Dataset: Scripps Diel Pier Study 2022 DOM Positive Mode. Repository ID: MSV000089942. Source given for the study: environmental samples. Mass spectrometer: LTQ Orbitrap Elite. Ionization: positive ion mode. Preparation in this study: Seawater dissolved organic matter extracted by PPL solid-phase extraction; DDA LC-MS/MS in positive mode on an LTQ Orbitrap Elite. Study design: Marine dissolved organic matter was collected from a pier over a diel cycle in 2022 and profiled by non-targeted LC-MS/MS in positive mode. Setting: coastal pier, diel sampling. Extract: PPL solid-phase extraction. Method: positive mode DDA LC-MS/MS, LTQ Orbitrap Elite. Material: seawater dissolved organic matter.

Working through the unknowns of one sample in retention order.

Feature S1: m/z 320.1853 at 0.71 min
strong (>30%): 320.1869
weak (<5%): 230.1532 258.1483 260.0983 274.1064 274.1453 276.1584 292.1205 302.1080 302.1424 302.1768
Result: Ranked ion formulas (unconfirmed): C18H26NO4+ (score 0.89, explains 45%). If right, neutral C18H25NO4, [M+H]+. If C18H26NO4+: main product ions: 276.1584 C16H22NO3+, 258.1483 C16H20NO2+, 230.1532 C15H20NO+.

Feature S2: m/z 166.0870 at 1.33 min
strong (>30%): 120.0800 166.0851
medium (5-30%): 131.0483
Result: Low-mass fragments fit 120.0800 C8H10N+. Commonly read as 120.0800 (phenylalanine immonium), though other structures fit.

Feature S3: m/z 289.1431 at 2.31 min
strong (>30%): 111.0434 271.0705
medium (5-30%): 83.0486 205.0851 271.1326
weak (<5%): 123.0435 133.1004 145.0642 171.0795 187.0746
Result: Low-mass fragments fit 111.0434 C6H7O2+, 83.0486 C5H7O+.
